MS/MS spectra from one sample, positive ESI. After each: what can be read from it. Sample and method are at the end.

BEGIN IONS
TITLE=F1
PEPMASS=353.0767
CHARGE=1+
227.0681 88 C7H16O6P+
197.0576 19 C6H14O5P+
179.0469 17 C6H12O4P+
127.0155 100 C2H8O4P+
101.0596 4
END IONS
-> C9H23O10P2+; most likely C9H22O10P2 as [M+H]+. No structure assigned. (p = 0.83). Retention 2.6 min.
Candidates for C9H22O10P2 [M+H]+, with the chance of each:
  0.18 COP(=O)(OC)OCC(CO)(CO)COP(=O)(OC)OC (in silico)
  0.82 not listed

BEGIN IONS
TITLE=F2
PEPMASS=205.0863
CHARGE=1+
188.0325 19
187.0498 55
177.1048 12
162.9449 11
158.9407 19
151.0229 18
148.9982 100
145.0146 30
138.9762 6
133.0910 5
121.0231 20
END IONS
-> Ion formula probably C12H13O3+. A better scan would help confirm this. Some main peaks are unassigned, so the spectrum may be mixed. Retention 3.3 min.

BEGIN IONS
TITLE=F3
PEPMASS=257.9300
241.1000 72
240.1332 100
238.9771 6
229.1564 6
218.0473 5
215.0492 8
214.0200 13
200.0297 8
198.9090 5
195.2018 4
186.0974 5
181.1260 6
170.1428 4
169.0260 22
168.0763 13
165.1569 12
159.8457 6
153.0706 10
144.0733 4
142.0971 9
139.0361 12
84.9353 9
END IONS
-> Unknown. Retention 2.1 min.

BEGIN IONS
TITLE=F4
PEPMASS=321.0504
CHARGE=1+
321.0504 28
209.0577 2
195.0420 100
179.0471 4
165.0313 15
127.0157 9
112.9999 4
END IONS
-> Formula candidates: C8H19O9P2+ (score 0.65, explains 100%). Top candidate: [M+H]+ of C8H18O9P2. Under C8H19O9P2+: main product ions: 195.0420 C6H12O5P+, 165.0313 C5H10O4P+, 127.0157 C2H8O4P+. Retention 2.4 min.

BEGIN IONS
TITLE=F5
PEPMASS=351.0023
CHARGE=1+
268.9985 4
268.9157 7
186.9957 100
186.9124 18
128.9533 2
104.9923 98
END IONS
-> Reads as salt cluster ion (C8H12O8Na5+). (p = 0.97). Retention 2.8 min.

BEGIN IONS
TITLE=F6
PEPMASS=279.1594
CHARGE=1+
262.0104 3
261.1836 3
260.8623 31
260.8358 2
252.9290 7
221.1172 2
220.8862 8
218.9361 3
180.9039 6
162.9283 3
149.0235 100 C8H5O3+
133.0650 5 C9H9O+
95.0852 6 C7H11+
END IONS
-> C16H23O4+; most likely C16H22O4 as [M+H]+. No structure assigned. (p = 0.85). Retention 3.4 min.
Candidates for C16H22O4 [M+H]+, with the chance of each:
  0.30 Dibutyl phthalate, CCCCOC(=O)c1ccccc1C(=O)OCCCC
  0.11 MEHP, CCCCC(CC)COC(=O)c1ccccc1C(=O)O
  0.10 Diisobutyl phthalate, CC(C)COC(=O)c1ccccc1C(=O)OCC(C)C
  0.06 Octyl hydrogen phthalate, CCCCCCCCOC(=O)c1ccccc1C(=O)O
  0.43 not listed

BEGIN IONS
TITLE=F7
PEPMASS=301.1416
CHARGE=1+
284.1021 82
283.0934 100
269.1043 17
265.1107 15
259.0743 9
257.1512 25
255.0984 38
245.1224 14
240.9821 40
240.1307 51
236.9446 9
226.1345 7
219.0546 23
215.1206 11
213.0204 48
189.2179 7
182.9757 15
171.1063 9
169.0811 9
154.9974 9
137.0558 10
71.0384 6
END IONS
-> Ion formula probably C16H22NaO4+. Another ion of the same compound would help confirm this. Some main peaks are unassigned, so the spectrum may be mixed. Retention 2.9 min.

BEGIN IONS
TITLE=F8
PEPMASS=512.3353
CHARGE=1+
512.3345 28 C24H51NO8P+ (precursor)
494.3246 8 C24H49NO7P+ (H2O lost)
184.0735 100 C5H15NO4P+
104.1069 29 C5H14NO+
END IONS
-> Tentatively the lipid LPC 16:0;O (C24H50NO8P, [M+H]+). (p = 0.99). Retention 3.5 min.

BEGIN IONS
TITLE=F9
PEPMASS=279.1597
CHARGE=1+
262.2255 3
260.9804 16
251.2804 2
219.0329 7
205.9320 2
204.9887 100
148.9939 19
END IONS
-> Ion formula probably C16H23O4+. A better scan would help confirm this. Some main peaks are unassigned, so the spectrum may be mixed. Retention 1.6 min.

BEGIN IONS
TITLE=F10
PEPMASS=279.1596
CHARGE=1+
261.2165 4
260.8637 17
252.9307 6
221.1166 7 C13H17O3+ (C3H6O lost)
220.9690 7
220.8882 10
218.0969 3
180.9041 5
176.9647 3
173.1313 3
160.0732 3
149.0236 100 C8H5O3+
146.0633 6
END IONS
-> C16H23O4+; most likely C16H22O4 as [M+H]+. No structure assigned. A better scan would help confirm this. (p = 0.91). Retention 3.0 min.
Candidates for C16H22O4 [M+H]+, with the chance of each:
  0.30 Dibutyl phthalate, CCCCOC(=O)c1ccccc1C(=O)OCCCC
  0.10 Diisobutyl phthalate, CC(C)COC(=O)c1ccccc1C(=O)OCC(C)C
  0.07 MEHP, CCCCC(CC)COC(=O)c1ccccc1C(=O)O
  0.05 Octyl hydrogen phthalate, CCCCCCCCOC(=O)c1ccccc1C(=O)O
  0.48 not listed

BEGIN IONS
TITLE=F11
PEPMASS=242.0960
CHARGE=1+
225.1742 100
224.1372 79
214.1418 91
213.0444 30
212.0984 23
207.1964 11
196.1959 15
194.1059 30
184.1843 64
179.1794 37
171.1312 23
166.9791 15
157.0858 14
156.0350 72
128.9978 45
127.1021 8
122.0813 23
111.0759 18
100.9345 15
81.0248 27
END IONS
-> Unknown. Retention 1.8 min.

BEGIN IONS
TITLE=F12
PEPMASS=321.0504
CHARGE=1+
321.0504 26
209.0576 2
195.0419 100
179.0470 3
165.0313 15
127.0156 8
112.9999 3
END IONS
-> Formula candidates: C8H19O9P2+ (score 0.44, explains 100%). Retention 2.6 min.

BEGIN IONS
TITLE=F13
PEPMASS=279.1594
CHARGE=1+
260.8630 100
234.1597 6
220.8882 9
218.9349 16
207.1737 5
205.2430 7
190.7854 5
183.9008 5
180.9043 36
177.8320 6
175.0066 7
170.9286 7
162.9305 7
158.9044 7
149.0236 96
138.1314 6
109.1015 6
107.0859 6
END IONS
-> Composition C16H23O4+; not identified further. A better scan would help confirm this. Retention 1.7 min.

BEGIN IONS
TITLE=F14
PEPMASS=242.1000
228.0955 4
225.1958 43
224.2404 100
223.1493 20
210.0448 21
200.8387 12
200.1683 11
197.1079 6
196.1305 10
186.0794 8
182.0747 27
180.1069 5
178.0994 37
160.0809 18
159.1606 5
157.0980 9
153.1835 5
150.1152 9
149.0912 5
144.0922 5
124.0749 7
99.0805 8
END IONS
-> By mass alone: 99.0805 C6H11O+. Retention 2.3 min.

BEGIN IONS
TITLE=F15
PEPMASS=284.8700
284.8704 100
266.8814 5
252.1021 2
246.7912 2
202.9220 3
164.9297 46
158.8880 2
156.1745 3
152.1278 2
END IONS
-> Reads as inorganic or metal-containing ion. (p = 0.80). Retention 1.7 min.

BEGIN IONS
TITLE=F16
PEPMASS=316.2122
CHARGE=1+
316.2121 100 C16H30NO5+ (precursor)
260.1494 1 C12H22NO5+ (C4H8 lost)
257.1771 1
256.1628 1
216.1234 33 C10H18NO4+
184.1699 1
176.0921 10 C7H14NO4+
159.0654 2 C7H11O4+
123.1169 4 C9H15+
115.0389 1
102.0913 14 C5H12NO+
END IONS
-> Tentatively COC(=O)CCC(=O)OCCN1C(C)(C)CC(O)CC1(C)C (C16H29NO5, [M+H]+). (p = 0.63). Retention 3.1 min.
Candidates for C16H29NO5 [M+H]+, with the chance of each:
  0.63 COC(=O)CCC(=O)OCCN1C(C)(C)CC(O)CC1(C)C
  0.06 C=C(CC(=O)OC)OOCCN1C(C)(C)CC(O)CC1(C)C
  0.03 COC(=O)CCC(=O)OCCN1C(C)(C)CCC(O)C1(C)C
  0.28 not listed

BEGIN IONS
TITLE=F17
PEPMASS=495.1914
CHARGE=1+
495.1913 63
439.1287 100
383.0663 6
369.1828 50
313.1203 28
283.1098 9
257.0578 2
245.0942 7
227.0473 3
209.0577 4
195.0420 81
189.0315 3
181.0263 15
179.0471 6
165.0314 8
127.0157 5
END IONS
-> Formula candidates: C21H37O9P2+ (score 0.59, explains 100%). Top candidate: [M+H]+ of C21H36O9P2. Under C21H37O9P2+: main product ions: 439.1287 C17H29O9P2+, 383.0663 C13H21O9P2+, 369.1828 C19H30O5P+, 313.1203 C15H22O5P+, 283.1098 C14H20O4P+, 245.0942 C11H18O4P+, 195.0420 C6H12O5P+, 181.0263 C5H10O5P+, 179.0471 C6H12O4P+, 165.0314 C5H10O4P+, 127.0157 C2H8O4P+. Losses from the precursor: C4H8 to 439.1287. Retention 3.7 min.

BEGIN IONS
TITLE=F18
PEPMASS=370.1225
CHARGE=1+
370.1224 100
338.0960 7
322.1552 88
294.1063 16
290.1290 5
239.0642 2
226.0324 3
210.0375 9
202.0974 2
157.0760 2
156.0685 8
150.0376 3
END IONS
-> Formula candidates: C16H21FN3O4S+ (score 0.68, explains 94%); C19H20N3O3S+ (score 0.31, explains 97%). Top candidate: [M+H]+ of C16H20FN3O4S. Under C16H21FN3O4S+: peaks explained: 338.0960 C15H17FN3O3S+, 322.1552 C16H21FN3O3+, 294.1063 C14H17FN3OS+, 290.1290 C15H17FN3O2+. Retention 3.3 min.

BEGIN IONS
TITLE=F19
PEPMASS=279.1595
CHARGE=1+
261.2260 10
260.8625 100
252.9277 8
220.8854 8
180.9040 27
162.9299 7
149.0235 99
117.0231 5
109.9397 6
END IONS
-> Composition C16H23O4+; not identified further. A better scan would help confirm this. Retention 1.9 min.

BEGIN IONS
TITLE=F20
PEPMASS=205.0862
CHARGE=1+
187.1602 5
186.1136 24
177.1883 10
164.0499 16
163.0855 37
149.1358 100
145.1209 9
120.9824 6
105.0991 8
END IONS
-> Ion formula probably C12H13O3+. A better scan would help confirm this. Some main peaks are unassigned, so the spectrum may be mixed. Retention 3.6 min.

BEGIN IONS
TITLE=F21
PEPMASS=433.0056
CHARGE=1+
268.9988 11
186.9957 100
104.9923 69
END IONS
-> Reads as salt cluster ion (C10H15O10Na6+). (p = 0.87). Retention 2.8 min.

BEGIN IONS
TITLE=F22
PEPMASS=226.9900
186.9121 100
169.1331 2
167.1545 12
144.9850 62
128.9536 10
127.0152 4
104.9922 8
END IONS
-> Reads as inorganic or metal-containing ion. (p = 0.80). Retention 2.9 min.

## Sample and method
MS platform: LTQ Velos ETD
Method: LC-MS/MS lipidomics positive mode
Run type: pooled QC
Dataset: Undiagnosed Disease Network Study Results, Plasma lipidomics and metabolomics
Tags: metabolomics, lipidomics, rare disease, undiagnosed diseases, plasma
